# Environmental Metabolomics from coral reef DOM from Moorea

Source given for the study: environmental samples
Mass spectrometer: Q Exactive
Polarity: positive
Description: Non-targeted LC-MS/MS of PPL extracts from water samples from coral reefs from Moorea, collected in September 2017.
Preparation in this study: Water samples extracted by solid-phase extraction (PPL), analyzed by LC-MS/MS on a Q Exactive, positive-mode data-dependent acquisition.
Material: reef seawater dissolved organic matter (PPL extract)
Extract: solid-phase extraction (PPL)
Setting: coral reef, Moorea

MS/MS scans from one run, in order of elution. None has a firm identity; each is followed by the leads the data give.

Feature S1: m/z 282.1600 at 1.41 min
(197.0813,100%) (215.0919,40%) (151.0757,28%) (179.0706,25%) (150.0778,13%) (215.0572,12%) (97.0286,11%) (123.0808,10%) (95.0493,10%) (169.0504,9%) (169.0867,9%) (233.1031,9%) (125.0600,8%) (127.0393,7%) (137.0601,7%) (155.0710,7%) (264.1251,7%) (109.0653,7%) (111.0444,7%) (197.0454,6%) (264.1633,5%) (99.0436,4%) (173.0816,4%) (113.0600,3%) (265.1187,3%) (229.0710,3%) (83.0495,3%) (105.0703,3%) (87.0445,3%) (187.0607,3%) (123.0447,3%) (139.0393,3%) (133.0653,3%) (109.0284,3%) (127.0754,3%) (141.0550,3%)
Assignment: Small ions: 123.0808 C8H11O+, 109.0653 C7H9O+, 95.0493 C6H7O+.

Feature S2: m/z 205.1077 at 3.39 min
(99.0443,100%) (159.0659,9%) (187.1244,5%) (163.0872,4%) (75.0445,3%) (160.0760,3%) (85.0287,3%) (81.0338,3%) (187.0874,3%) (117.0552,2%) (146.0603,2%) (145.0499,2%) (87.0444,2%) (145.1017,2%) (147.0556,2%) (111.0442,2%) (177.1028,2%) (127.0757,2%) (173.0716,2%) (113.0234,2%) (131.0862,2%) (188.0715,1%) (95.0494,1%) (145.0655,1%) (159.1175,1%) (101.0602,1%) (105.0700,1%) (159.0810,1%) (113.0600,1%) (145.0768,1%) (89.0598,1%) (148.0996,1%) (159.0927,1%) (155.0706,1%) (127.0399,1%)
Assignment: C9H17O5+; most likely C9H16O5 as [M+H]+. No structure assigned.
Peaks: 159.0659 C7H11O4+ loss of C2H6O; 99.0443 C5H7O2+

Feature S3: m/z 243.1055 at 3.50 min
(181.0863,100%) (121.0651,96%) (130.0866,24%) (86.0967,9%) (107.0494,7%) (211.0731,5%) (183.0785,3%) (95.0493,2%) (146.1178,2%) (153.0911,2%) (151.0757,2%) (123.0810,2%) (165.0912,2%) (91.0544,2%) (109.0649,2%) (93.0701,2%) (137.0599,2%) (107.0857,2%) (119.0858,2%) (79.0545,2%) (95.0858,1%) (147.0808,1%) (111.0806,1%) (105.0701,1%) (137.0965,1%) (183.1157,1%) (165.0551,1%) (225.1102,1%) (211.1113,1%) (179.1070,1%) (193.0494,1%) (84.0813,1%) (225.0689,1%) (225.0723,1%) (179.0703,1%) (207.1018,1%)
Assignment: Small ions: 121.0651 C8H9O+, 107.0494 C7H7O+.

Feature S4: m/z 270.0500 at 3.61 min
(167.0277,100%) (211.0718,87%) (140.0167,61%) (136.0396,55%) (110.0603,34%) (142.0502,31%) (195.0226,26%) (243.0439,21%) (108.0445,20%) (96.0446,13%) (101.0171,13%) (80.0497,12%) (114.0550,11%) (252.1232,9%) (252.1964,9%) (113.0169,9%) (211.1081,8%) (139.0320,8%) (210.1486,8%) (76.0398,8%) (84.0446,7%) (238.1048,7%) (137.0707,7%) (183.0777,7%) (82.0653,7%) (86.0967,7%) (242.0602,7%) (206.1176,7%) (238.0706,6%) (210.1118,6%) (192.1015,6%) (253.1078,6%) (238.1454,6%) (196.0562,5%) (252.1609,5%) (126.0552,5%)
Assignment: Small ions: 114.0550 C5H8NO2+, 108.0445 C6H6NO+, 96.0446 C5H6NO+, 84.0446 C4H6NO+, 80.0497 C5H6N+, 76.0398 C2H6NO2+.

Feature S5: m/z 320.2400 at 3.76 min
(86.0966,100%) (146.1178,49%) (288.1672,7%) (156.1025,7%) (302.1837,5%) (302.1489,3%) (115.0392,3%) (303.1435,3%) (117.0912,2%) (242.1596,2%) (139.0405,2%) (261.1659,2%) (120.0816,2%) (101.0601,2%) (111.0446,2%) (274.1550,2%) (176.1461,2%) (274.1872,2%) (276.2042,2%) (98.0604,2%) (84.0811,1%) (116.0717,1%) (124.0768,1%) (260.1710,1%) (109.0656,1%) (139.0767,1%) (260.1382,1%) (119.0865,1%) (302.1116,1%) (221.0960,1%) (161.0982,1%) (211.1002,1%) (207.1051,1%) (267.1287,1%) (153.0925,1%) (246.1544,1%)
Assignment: Small ions: 86.0966 C5H12N+. Often a marker: 86.0966 (leucine or isoleucine immonium); isomers are possible.

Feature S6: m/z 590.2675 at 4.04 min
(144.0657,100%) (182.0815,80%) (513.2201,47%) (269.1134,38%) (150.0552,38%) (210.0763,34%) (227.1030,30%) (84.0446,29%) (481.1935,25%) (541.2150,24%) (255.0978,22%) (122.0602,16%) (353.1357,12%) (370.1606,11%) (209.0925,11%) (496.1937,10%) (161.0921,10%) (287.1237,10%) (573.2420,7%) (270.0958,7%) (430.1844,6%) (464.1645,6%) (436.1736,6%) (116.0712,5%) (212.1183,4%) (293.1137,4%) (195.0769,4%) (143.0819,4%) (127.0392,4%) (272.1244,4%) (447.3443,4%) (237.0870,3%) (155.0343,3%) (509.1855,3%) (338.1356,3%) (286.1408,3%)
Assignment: Best ion formula, uncertain: C24H40N5O12+. Another ion of the same compound would help confirm this.
Peaks: 573.2420 C24H37N4O12+ loss of NH3; 541.2150 C23H33N4O11+ loss of CH7NO; 513.2201 C22H33N4O10+ loss of C2H7NO2; 496.1937 C22H30N3O10+ loss of C2H10N2O2; 481.1935 C21H29N4O9+; 370.1606 C16H24N3O7+; 353.1357 C16H21N2O7+; 293.1137 C14H17N2O5+; 287.1237 C12H19N2O6+; 269.1134 C12H17N2O5+; 255.0978 C11H15N2O5+; 227.1030 C10H15N2O4+; 212.1183 C13H14N3+; 210.0763 C10H12NO4+; 209.0925 C10H13N2O3+; 195.0769 C9H11N2O3+; 182.0815 C9H12NO3+; 161.0921 C6H13N2O3+; 150.0552 C8H8NO2+; 144.0657 C6H10NO3+; 143.0819 C6H11N2O2+; 122.0602 C7H8NO+; 116.0712 C5H10NO2+; 84.0446 C4H6NO+

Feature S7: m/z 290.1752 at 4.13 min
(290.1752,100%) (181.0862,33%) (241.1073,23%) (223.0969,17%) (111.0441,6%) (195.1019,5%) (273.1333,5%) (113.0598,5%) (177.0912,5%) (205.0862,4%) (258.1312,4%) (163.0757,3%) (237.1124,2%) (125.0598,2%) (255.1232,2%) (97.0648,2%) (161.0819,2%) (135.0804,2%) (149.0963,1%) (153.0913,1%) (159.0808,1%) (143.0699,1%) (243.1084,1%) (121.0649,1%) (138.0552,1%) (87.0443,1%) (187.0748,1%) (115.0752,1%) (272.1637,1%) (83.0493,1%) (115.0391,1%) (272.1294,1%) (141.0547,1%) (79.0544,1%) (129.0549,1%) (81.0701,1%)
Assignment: Best ion formula, uncertain: C17H24NO3+.
Peaks: 290.1752 C17H24NO3+ precursor; 205.0862 C12H13O3+ loss of C5H11N; 195.1019 C11H15O3+ loss of C6H9N; 181.0862 C10H13O3+; 177.0912 C11H13O2+; 163.0757 C10H11O2+; 153.0913 C9H13O2+; 149.0963 C10H13O+; 135.0804 C9H11O+; 125.0598 C7H9O2+; 113.0598 C6H9O2+; 111.0441 C6H7O2+; 97.0648 C6H9O+

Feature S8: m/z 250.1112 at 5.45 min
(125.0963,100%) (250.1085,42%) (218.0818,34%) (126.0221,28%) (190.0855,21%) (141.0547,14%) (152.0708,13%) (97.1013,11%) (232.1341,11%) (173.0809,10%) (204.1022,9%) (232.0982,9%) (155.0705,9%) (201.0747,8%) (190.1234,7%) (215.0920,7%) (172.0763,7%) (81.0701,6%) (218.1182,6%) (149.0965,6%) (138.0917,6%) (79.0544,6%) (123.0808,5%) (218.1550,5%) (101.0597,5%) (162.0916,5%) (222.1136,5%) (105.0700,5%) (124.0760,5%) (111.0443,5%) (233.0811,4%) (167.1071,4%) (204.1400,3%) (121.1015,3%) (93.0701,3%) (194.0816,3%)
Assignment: C10H20NO4S+; most likely C10H19NO4S as [M+H]+. No structure assigned.
Candidates for C10H19NO4S [M+H]+, with the chance of each: O=C(CCC1CCCC1)NCCS(=O)(=O)O (in silico) 0.05; O=C(CC1CCCCC1)NCCS(=O)(=O)O (in silico) 0.03; none of these 0.92
Peaks: 250.1085 C10H20NO4S+ precursor; 173.0809 C8H13O4+ loss of C2H7NS; 167.1071 C10H15O2+ loss of H5NO2S; 162.0916 C10H12NO+ loss of H8O3S; 155.0705 C8H11O3+ loss of C2H9NOS; 152.0708 C8H10NO2+ loss of C2H10O2S; 149.0965 C10H13O+; 141.0547 C7H9O3+; 138.0917 C8H12NO+; 126.0221 C2H8NO3S+; 125.0963 C8H13O+; 124.0760 C7H10NO+; 123.0808 C8H11O+; 111.0443 C6H7O2+; 105.0700 C8H9+; 101.0597 C5H9O2+; 97.1013 C7H13+; 81.0701 C6H9+; 79.0544 C6H7+

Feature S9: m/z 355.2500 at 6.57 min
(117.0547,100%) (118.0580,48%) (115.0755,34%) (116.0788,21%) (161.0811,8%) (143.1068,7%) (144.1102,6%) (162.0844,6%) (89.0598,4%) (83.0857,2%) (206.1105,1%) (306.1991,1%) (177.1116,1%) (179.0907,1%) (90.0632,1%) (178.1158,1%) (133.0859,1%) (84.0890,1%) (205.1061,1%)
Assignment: Small ions: 161.0811 C7H13O4+, 143.1068 C8H15O2+, 117.0547 C5H9O3+, 115.0755 C6H11O2+.

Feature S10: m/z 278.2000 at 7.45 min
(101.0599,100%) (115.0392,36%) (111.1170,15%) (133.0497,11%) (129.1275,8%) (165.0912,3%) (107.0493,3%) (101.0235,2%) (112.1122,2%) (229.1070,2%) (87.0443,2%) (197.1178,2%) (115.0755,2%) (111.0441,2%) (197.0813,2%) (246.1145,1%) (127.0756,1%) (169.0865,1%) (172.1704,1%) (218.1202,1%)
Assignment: Small ions: 129.1275 C8H17O+, 111.1170 C8H15+.

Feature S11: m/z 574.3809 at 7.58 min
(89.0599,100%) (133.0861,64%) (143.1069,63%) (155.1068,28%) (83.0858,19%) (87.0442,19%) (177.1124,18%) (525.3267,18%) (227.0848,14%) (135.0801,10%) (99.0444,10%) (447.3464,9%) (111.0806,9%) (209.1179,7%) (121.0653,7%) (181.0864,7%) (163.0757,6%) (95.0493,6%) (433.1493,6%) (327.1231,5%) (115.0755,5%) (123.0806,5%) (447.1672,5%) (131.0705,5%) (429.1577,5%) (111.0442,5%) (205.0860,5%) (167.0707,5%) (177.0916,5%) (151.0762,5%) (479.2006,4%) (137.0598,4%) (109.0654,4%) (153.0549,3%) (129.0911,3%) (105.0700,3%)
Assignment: Best ion formula, uncertain: C26H56NO12+.
Peaks: 525.3267 C25H49O11+ loss of CH7NO; 209.1179 C12H17O3+; 205.0860 C12H13O3+; 181.0864 C10H13O3+; 177.1124 C8H17O4+; 177.0916 C11H13O2+; 167.0707 C9H11O3+; 163.0757 C10H11O2+; 155.1068 C9H15O2+; 151.0762 C9H11O2+; 143.1069 C8H15O2+; 137.0598 C8H9O2+; 135.0801 C9H11O+; 133.0861 C6H13O3+; 131.0705 C6H11O3+; 123.0806 C8H11O+; 121.0653 C8H9O+; 115.0755 C6H11O2+; 111.0806 C7H11O+; 111.0442 C6H7O2+; 109.0654 C7H9O+; 99.0444 C5H7O2+; 95.0493 C6H7O+; 89.0599 C4H9O2+; 87.0442 C4H7O2+; 83.0858 C6H11+

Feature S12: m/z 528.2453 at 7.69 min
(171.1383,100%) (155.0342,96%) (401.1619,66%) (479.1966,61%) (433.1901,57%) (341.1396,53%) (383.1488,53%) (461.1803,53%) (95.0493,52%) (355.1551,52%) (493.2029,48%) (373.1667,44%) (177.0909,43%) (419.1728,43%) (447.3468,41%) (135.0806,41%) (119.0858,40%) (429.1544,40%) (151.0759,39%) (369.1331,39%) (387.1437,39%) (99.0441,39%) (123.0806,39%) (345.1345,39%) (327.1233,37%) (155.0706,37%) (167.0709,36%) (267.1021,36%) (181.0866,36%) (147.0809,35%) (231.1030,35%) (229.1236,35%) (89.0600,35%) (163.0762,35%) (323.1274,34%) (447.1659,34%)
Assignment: Best ion formula, uncertain: C25H38NO11+.
Peaks: 461.1803 C24H29O9+ loss of CH9NO2; 447.1659 C23H27O9+ loss of C2H11NO2; 429.1544 C23H25O8+ loss of C2H13NO3; 383.1488 C22H23O6+; 267.1021 C17H15O3+; 229.1236 C15H17O2+; 181.0866 C10H13O3+; 177.0909 C11H13O2+; 171.1383 C10H19O2+; 167.0709 C9H11O3+; 163.0762 C10H11O2+; 155.0706 C8H11O3+; 155.0342 C7H7O4+; 151.0759 C9H11O2+; 147.0809 C10H11O+; 135.0806 C9H11O+; 123.0806 C8H11O+; 119.0858 C9H11+; 99.0441 C5H7O2+; 95.0493 C6H7O+; 89.0600 C4H9O2+

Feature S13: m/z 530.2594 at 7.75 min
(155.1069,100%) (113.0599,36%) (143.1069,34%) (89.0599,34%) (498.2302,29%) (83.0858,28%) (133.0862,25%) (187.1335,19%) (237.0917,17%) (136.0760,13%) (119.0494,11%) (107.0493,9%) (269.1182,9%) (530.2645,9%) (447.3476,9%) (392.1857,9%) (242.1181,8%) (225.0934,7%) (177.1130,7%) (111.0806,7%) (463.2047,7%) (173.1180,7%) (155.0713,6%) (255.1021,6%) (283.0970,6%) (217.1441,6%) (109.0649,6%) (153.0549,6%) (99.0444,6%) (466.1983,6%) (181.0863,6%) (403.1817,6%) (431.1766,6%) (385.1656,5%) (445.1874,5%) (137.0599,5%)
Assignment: Best ion formula, uncertain: C25H40NO11+. This spectrum alone may not be enough to confirm it.
Peaks: 530.2645 C25H40NO11+ precursor; 445.1874 C24H29O8+ loss of CH11NO3; 385.1656 C22H25O6+; 283.0970 C17H15O4+; 269.1182 C17H17O3+; 255.1021 C16H15O3+; 242.1181 C15H16NO2+; 237.0917 C16H13O2+; 217.1441 C11H21O4+; 187.1335 C10H19O3+; 181.0863 C10H13O3+; 177.1130 C8H17O4+; 173.1180 C9H17O3+; 155.1069 C9H15O2+; 155.0713 C8H11O3+; 153.0549 C8H9O3+; 143.1069 C8H15O2+; 137.0599 C8H9O2+; 133.0862 C6H13O3+; 119.0494 C8H7O+; 113.0599 C6H9O2+; 111.0806 C7H11O+; 109.0649 C7H9O+; 107.0493 C7H7O+; 99.0444 C5H7O2+; 89.0599 C4H9O2+; 83.0858 C6H11+

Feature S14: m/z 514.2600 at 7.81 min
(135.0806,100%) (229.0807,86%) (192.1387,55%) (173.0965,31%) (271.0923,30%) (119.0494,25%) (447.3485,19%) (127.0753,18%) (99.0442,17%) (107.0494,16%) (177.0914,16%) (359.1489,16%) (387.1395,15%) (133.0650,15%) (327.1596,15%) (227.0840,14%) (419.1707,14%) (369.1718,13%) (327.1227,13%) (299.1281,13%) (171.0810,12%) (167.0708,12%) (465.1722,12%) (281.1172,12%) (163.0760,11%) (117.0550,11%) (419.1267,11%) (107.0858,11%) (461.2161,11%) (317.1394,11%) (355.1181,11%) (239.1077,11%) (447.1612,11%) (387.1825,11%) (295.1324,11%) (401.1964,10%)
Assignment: Small ions: 167.0708 C9H11O3+, 135.0806 C9H11O+, 127.0753 C7H11O2+, 117.0550 C5H9O3+, 107.0858 C8H11+, 107.0494 C7H7O+, 99.0442 C5H7O2+.

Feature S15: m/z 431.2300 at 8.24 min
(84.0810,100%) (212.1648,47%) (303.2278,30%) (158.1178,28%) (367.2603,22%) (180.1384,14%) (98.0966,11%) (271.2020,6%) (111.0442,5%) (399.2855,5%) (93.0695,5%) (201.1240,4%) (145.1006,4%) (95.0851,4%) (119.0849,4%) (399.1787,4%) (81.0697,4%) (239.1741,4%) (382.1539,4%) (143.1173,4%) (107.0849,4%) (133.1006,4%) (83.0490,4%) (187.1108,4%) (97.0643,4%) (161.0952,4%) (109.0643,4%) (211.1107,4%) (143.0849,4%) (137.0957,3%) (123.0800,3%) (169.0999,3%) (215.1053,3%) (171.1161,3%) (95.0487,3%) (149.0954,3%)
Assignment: Small ions: 158.1178 C8H16NO2+, 111.0442 C6H7O2+, 98.0966 C6H12N+, 84.0810 C5H10N+. Often a marker: 84.0810 (lysine or pipecolate immonium); isomers are possible.

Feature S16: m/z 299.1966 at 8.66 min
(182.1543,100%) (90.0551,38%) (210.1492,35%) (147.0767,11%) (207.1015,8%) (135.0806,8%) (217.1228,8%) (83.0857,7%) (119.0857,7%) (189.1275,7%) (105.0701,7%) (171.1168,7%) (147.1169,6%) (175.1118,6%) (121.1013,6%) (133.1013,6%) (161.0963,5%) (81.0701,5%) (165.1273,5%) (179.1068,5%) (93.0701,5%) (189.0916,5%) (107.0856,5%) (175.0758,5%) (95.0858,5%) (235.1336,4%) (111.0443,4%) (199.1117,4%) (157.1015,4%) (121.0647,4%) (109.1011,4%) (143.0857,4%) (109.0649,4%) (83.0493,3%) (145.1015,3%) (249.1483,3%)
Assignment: Best ion formula, uncertain: C15H27N2O4+. Another ion of the same compound would help confirm this.
Peaks: 235.1336 C14H19O3+ loss of CH8N2O; 217.1228 C14H17O2+ loss of CH10N2O2; 210.1492 C12H20NO2+ loss of C3H7NO2; 207.1015 C12H15O3+ loss of C3H12N2O; 199.1117 C14H15O+; 189.1275 C13H17O+; 189.0916 C12H13O2+; 182.1543 C11H20NO+; 179.1068 C11H15O2+; 175.1118 C12H15O+; 171.1168 C13H15+; 165.1273 C11H17O+; 161.0963 C11H13O+; 157.1015 C12H13+; 147.1169 C11H15+; 147.0767 C5H11N2O3+; 135.0806 C9H11O+; 133.1013 C10H13+; 121.1013 C9H13+; 119.0857 C9H11+; 111.0443 C6H7O2+; 107.0856 C8H11+; 105.0701 C8H9+; 95.0858 C7H11+; 93.0701 C7H9+; 90.0551 C3H8NO2+; 83.0857 C6H11+; 81.0701 C6H9+
